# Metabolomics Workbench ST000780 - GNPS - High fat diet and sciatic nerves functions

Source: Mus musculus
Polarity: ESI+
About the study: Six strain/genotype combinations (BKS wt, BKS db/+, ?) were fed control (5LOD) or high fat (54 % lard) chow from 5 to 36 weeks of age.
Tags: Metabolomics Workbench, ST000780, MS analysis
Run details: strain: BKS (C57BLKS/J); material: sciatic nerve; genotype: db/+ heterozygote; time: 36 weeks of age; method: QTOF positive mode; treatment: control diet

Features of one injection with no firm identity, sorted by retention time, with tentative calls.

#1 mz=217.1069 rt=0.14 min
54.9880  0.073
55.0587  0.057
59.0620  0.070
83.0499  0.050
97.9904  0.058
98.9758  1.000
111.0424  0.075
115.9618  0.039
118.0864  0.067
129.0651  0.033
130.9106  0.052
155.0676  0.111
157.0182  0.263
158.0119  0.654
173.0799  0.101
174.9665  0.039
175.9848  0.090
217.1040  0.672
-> Tentative composition C10H17O5+. This spectrum alone may not be enough to confirm it.

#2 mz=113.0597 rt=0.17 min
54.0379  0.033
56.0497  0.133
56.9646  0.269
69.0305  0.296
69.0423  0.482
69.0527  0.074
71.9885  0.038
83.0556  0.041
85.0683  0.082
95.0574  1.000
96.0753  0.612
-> Composition C6H9O2+; not identified further. May be an in-source fragment.

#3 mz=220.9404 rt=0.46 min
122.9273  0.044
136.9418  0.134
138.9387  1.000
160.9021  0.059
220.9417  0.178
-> Reads as inorganic or metal-containing ion. Confidence 0.80.

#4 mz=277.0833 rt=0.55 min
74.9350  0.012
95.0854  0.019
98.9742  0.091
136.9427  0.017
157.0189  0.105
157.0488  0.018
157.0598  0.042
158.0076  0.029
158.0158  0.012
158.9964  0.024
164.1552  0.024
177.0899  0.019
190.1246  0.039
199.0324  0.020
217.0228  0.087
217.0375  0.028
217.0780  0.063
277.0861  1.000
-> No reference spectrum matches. No confident formula. Low-mass fragments fit 95.0854 C7H11+.

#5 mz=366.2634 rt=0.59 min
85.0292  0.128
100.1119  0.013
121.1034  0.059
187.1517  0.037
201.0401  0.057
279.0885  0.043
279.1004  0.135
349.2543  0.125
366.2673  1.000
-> Tentative composition C21H36NO4+.

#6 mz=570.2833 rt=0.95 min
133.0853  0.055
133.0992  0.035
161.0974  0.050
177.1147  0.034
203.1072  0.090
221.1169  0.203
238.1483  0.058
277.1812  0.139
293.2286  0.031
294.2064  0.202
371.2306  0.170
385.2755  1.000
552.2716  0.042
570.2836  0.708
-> A weak lead: LPS 22:6, C28H44NO9P, [M+H]+. Confidence 0.61.
Peak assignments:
133.0853 C6H13O3+
161.0974 C11H13O+
203.1072 C13H15O2+
221.1169 C13H17O3+
277.1812 C17H25O3+
294.2064 C17H28NO3+
385.2755 C25H37O3+
552.2716 C28H43NO8P+ (H2O lost)
570.2836 C28H45NO9P+ precursor

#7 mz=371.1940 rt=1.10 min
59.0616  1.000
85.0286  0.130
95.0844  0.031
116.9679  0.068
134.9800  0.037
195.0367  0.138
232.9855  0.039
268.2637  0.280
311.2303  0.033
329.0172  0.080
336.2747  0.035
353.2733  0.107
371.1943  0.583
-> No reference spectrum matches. No confident formula. Low-mass fragments fit 85.0286 C4H5O2+, 59.0616 C2H7N2+.

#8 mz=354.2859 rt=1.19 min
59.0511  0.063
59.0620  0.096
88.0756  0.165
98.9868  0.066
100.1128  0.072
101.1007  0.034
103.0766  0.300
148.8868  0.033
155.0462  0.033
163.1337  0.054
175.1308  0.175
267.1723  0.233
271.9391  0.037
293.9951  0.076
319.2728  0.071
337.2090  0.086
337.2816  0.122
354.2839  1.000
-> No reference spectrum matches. No confident formula. Low-mass fragments fit 163.1337 C8H19O3+, 103.0766 C5H11O2+, 100.1128 C6H14N+, 88.0756 C4H10NO+.
